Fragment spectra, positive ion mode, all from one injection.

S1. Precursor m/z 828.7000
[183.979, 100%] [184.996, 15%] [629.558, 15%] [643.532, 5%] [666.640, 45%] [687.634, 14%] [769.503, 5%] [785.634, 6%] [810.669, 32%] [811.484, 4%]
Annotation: Ion formula probably C52H94NO6+. A better scan would help confirm this. Retention 55.6 min.

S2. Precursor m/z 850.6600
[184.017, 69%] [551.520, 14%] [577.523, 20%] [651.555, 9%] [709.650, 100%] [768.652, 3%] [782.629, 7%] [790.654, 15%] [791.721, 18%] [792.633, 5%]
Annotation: Ion formula probably C50H93NO7P+. Retention 56.2 min.

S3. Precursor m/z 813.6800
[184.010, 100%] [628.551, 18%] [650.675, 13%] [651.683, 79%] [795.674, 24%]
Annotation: Ion formula probably C47H94N2O6P+. A better scan would help confirm this. Retention 55.6 min.

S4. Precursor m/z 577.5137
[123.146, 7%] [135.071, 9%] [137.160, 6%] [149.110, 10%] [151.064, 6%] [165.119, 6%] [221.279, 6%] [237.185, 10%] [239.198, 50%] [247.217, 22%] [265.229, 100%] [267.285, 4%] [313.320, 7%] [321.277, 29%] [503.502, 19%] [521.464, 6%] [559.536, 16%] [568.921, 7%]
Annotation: Ion formula probably C37H69O4+. Retention 55.5 min.

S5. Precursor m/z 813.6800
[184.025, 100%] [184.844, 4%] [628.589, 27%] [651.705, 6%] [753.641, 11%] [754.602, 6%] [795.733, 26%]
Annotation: Ion formula probably C47H94N2O6P+. A better scan would help confirm this. Retention 56.7 min.

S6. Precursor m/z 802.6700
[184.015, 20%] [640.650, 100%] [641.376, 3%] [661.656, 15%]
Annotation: Ion formula probably C46H92NO9+. A better scan would help confirm this. Retention 55.4 min.

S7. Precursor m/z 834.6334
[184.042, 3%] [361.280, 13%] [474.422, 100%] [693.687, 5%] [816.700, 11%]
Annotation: Composition C49H89NO7P+; not identified further. A better scan would help confirm this. Retention 56.6 min.

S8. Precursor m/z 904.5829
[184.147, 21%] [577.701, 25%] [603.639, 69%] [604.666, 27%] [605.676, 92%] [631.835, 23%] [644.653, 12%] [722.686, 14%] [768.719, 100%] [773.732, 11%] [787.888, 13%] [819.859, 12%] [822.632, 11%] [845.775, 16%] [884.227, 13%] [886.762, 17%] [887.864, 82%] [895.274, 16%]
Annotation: Ion formula probably C47H87NO13P+. Much of the strong signal is not assigned to this ion. Retention 55.4 min.

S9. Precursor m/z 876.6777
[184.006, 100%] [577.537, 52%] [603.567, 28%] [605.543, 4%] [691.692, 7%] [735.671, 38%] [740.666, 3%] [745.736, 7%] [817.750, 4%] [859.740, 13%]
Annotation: Fragments: 735.671 C47H92O3P+, 691.692 C46H91O3+, 605.543 C39H73O4+, 603.567 C40H75O3+. Ion formula probably C52H95NO7P+. Estimated probability 0.68. Retention 55.6 min.

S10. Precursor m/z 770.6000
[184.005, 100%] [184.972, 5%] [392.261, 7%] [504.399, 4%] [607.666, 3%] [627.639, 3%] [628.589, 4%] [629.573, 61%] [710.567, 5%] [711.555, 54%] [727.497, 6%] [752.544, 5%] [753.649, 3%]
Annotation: Ion formula probably C44H85NO7P+. A better scan would help confirm this. Retention 56.3 min.

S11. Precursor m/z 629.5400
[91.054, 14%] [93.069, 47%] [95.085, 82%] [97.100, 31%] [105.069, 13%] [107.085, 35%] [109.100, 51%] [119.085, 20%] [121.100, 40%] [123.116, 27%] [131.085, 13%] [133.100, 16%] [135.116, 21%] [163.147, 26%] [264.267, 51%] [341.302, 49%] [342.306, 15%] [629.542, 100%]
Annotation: Low-mass fragments fit 163.147 C12H19+, 123.116 C9H15+, 121.100 C9H13+, 109.100 C8H13+, 107.085 C8H11+, 97.100 C7H13+, 95.085 C7H11+, 93.069 C7H9+. Tentative formulas, best first: C36H73N2O6+, score 0.64. Retention 56.4 min.

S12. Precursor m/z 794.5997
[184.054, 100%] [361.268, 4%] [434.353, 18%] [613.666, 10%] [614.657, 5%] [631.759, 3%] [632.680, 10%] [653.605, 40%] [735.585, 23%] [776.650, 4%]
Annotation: Ion formula probably C46H85NO7P+. A better scan would help confirm this. Retention 55.5 min.

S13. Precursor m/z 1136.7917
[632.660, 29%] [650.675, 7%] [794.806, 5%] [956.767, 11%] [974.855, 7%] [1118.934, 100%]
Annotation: Ion formula probably C60H114NO18+. A better scan would help confirm this. Much of the strong signal is not assigned to this ion. Retention 55.6 min.

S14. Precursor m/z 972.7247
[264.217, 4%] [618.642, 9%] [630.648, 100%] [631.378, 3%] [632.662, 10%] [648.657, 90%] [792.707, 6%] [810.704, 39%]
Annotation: Likely the lipid Hex2Cer 42:2;O2 (C54H101NO13, [M+H]+). A better scan would help confirm this. Estimated probability 0.72. Retention 55.6 min.

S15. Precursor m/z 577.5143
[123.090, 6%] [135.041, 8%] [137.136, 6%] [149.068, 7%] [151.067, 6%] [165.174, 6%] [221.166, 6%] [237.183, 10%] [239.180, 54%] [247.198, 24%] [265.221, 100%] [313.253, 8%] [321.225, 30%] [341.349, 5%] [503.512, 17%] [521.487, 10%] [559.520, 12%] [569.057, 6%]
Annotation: Composition C37H69O4+; not identified further. A better scan would help confirm this. Retention 56.6 min.

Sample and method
Sample origin: Homo sapiens
Mass spectrometer: LTQ Orbitrap Velos
Preparation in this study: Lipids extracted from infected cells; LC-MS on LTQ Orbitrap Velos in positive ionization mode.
Time: 72 h post-infection
Strain: 2B4
Treatment: icSARS-CoV delta ORF6 mutant infection
Dose: MOI 5
Method: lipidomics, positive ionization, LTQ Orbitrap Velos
Material: cells
Data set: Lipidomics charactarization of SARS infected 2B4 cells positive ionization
